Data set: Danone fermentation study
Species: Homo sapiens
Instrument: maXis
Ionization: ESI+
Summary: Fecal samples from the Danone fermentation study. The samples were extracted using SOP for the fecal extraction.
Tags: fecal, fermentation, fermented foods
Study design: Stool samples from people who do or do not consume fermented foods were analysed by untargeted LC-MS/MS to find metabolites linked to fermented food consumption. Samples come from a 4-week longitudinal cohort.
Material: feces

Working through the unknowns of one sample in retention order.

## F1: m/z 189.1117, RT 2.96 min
189.113 / 100 C9H17O4+ precursor
172.105 / 5
171.102 / 17 C9H15O3+ (loss of H2O)
163.007 / 3
153.089 / 7
143.106 / 8 C8H15O2+ (loss of CH2O2)
127.073 / 2
126.100 / 5
125.096 / 61 C8H13O+ (loss of CH2O2 + H2O)
124.049 / 3
109.102 / 2
107.087 / 7
97.101 / 21 C7H13+ (loss of C2H4O4)
83.084 / 12
Annotation?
C9H17O4+; most likely C9H16O4 as [M+H]+. No structure assigned. This scan alone may not settle the call. Confidence 0.91.
Candidates for C9H16O4 [M+H]+, with the chance of each: Azelaic acid, O=C(O)CCCCCCCC(=O)O (0.36); not listed (0.64)

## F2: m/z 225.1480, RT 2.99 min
225.145 / 48
216.977 / 5
215.107 / 6
209.145 / 7
208.141 / 26
208.099 / 6
207.137 / 100 C13H19O2+ (loss of H2O)
207.070 / 4
195.029 / 4
189.132 / 11
179.090 / 4
174.796 / 7
173.059 / 5
167.067 / 6
166.134 / 4
155.104 / 7
149.096 / 16 C10H13O+ (loss of C3H8O2)
149.059 / 5
139.080 / 4
137.127 / 6
133.106 / 5
128.079 / 4
124.092 / 4
123.127 / 4
122.102 / 4
116.985 / 6
110.105 / 4
107.085 / 5 C8H11+
99.046 / 10
86.072 / 4
Best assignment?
C13H21O3+; most likely C13H20O3 as [M+H]+. No structure assigned. Confidence 0.74.

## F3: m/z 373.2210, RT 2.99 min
373.222 / 4 C19H33O7+ precursor
330.145 / 5
307.199 / 5
279.144 / 5 C12H23O7+ (loss of C7H10)
221.136 / 5
213.170 / 4
212.173 / 12
211.168 / 100 C13H23O2+
210.116 / 9
194.169 / 4
193.159 / 15 C13H21O+
188.104 / 18
179.067 / 6
177.113 / 15
177.081 / 6
175.149 / 14 C13H19+
166.088 / 19
165.163 / 6 C12H21+
153.873 / 5
149.060 / 5 C9H9O2+
145.080 / 4
144.075 / 18
135.118 / 13
133.086 / 29 C6H13O3+
133.019 / 5
119.085 / 5 C9H11+
109.102 / 12 C8H13+
99.046 / 4
95.081 / 7
90.065 / 5
89.059 / 31 C4H9O2+
Best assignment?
C19H33O7+; most likely C19H32O7 as [M+H]+. No structure assigned. Confidence 0.71.

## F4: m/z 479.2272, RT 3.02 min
317.175 / 11 C19H25O4+
305.153 / 7
299.162 / 14
282.155 / 9
281.153 / 52 C19H21O2+
269.097 / 5
188.117 / 9
187.111 / 26 C13H15O+
161.098 / 6
151.074 / 5 C9H11O2+
147.081 / 6 C10H11O+
145.065 / 12 C10H9O+
134.067 / 8
133.065 / 19 C9H9O+
131.049 / 4 C9H7O+
121.065 / 4 C8H9O+
107.049 / 100 C7H7O+
Identity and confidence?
Tentatively OCC1OC(OC(CCc2ccc(O)cc2)CC(O)CCc2ccc(O)cc2)C(O)C(O)C1O or a related isomer (C25H34O9, [M+H]+). Likely class: Diarylheptanoids. Confidence 0.52.
Candidates for C25H34O9 [M+H]+, with the chance of each: OCC1OC(OC(CCc2ccc(O)cc2)CC(O)CCc2ccc(O)cc2)C(O)C(O)C1O (0.32); OCC1OC(OC(CCc2ccc(O)cc2)C(O)CCCc2ccc(O)cc2)C(O)C(O)C1O (0.04); not listed (0.64)

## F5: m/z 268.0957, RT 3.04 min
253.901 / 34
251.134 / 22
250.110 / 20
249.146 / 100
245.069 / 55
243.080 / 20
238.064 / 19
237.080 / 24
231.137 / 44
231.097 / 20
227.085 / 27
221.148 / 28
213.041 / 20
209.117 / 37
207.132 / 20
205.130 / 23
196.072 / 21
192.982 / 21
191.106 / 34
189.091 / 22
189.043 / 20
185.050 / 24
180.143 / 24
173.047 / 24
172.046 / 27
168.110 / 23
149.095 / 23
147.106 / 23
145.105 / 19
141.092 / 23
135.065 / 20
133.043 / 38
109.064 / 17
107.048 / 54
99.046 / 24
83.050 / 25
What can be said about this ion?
Ion formula probably C16H14NO3+. This scan alone may not settle the call.

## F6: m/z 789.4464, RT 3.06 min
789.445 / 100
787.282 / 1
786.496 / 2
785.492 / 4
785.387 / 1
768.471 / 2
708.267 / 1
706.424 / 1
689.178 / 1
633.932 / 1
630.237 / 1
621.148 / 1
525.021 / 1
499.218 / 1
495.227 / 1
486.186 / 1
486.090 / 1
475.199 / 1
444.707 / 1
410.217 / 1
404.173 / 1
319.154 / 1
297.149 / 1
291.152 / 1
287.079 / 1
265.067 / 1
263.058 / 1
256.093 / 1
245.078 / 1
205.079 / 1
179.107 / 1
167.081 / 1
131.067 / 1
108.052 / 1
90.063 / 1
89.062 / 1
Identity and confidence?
Ion formula probably C34H70NaO18+. This ion alone may not settle the call.

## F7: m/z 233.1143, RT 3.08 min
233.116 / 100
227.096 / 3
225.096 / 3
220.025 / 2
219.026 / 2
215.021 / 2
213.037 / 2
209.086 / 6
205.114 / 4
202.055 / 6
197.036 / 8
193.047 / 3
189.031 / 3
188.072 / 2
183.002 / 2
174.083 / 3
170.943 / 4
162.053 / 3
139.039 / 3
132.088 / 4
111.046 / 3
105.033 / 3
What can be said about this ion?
Ion formula probably C12H18NaO3+. This scan alone may not settle the call.

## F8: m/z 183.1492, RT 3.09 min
183.149 / 62 C10H19N2O+ precursor
159.969 / 7
156.139 / 100 C9H18NO+ (loss of HCN)
123.042 / 5
100.072 / 7
Best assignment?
C10H19N2O+; most likely C10H18N2O as [M+H]+. No structure assigned. This scan alone may not settle the call. Confidence 0.92.

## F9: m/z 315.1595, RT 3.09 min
191.104 / 6
150.061 / 9
149.059 / 100 C9H9O2+
133.064 / 16 C9H9O+
107.049 / 39 C7H7O+
105.034 / 9 C7H5O+
Best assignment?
[M+H]+ of C19H22O4; probably Platyphyllonol, O=C(CCc1ccc(O)cc1)CC(O)CCc1ccc(O)cc1 or a near isomer. Likely class: Diarylheptanoids. Confidence 0.80.
Candidates for C19H22O4 [M+H]+, with the chance of each: Platyphyllonol, O=C(CCc1ccc(O)cc1)CC(O)CCc1ccc(O)cc1 (0.35); not listed (0.65)

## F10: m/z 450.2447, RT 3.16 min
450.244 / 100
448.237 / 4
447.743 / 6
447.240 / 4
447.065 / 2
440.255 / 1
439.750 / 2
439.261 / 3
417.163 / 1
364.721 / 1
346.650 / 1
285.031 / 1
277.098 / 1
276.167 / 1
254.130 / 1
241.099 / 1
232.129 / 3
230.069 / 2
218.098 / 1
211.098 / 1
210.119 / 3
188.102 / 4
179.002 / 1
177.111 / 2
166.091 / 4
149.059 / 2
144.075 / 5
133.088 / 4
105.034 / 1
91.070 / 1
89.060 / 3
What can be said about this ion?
Ion formula probably C22H37NNaO7+. This ion alone may not settle the call.

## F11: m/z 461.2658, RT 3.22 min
461.271 / 6
459.174 / 4
450.294 / 7
254.140 / 8
253.145 / 6
252.164 / 14
251.163 / 100 C15H23O3+
251.128 / 12 C14H19O4+
249.143 / 4 C10H21N2O5+
233.078 / 36
232.132 / 8 C14H18NO2+
221.140 / 8
210.116 / 13 C14H14N2+•
199.123 / 7 C13H15N2+
188.102 / 20
178.997 / 4
177.112 / 19
166.090 / 24
164.091 / 4 C6H14NO4+
160.991 / 4
144.078 / 15
133.085 / 32
90.062 / 5
89.060 / 55
87.042 / 4
Identity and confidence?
Ion formula probably C25H37N2O6+. This scan alone may not settle the call. Confidence 0.76.

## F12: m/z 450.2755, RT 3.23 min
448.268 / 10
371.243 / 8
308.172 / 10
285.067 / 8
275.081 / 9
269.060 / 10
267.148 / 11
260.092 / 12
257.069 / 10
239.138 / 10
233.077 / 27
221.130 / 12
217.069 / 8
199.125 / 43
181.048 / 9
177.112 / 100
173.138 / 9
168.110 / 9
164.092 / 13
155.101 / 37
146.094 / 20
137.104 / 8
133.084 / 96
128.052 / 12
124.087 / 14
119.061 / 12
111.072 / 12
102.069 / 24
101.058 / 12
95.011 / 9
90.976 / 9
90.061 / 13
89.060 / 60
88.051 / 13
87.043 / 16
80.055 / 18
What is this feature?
By mass alone: 173.138 C7H17N4O+, 89.060 C4H9O2+. Often a marker: 89.060 (polyethylene glycol unit); isomers are possible.

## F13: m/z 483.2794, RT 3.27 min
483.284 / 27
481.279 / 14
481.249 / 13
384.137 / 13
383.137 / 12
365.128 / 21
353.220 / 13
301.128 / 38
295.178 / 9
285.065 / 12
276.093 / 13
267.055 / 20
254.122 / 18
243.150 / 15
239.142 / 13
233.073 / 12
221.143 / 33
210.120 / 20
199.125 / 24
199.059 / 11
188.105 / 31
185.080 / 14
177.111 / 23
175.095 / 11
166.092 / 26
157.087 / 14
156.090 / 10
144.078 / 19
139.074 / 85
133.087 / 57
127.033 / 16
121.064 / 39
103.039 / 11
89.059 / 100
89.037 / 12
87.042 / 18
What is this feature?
By mass alone: 103.039 C4H7O3+, 89.059 C4H9O2+. Often a marker: 89.059 (polyethylene glycol unit); isomers are possible.

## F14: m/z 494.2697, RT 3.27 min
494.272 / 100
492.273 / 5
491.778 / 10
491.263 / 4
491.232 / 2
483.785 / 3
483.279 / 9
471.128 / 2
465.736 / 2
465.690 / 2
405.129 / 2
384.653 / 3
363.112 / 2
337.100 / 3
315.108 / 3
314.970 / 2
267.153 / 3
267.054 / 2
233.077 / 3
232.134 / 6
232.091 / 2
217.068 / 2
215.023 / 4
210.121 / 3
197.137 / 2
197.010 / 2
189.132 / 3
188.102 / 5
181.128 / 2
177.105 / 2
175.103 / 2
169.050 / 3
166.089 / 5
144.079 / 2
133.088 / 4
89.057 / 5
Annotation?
Ion formula probably C24H41NNaO8+. This ion alone may not settle the call.

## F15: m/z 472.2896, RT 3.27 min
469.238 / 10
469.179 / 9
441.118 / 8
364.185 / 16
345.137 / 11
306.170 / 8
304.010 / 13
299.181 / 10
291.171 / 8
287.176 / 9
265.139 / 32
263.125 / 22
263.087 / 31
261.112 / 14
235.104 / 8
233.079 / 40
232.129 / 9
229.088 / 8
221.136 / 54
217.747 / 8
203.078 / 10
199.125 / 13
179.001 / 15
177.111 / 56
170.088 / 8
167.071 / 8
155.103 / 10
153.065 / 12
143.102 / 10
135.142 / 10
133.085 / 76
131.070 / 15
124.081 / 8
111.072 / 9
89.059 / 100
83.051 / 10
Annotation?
Ion formula C24H42NO8+; adduct and structure open. This scan alone may not settle the call.

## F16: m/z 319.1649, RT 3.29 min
319.160 / 42
317.126 / 17
302.163 / 11 C17H22N2O3+•
302.103 / 20
302.072 / 11
301.152 / 98
298.167 / 8
291.170 / 13 C16H23N2O3+ (loss of CO)
289.138 / 7
273.154 / 20
268.089 / 8
260.160 / 7
257.097 / 8
256.097 / 16 C15H14NO3+ (loss of C2H9NO)
252.181 / 9
234.165 / 7
229.133 / 7 C14H17N2O+ (loss of C3H6O3)
214.085 / 11 C13H12NO2+
213.065 / 11
212.076 / 7
200.116 / 9
195.087 / 17
194.080 / 93 C10H12NO3+
188.073 / 18
181.079 / 7
181.029 / 7
176.067 / 11
170.083 / 8
167.099 / 9
166.087 / 85 C9H12NO2+
150.059 / 15
148.075 / 100 C9H10NO+
132.085 / 7
120.078 / 8
99.081 / 23 C6H11O+
83.052 / 7
Best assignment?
C17H23N2O4+; most likely C17H22N2O4 as [M+H]+. No structure assigned. Confidence 0.81.
Candidates for C17H22N2O4 [M+H]+, with the chance of each: CCc1c(Cc2[nH]c(C(=O)O)c(C)c2CC)[nH]c(C(=O)O)c1C (0.14); not listed (0.86)
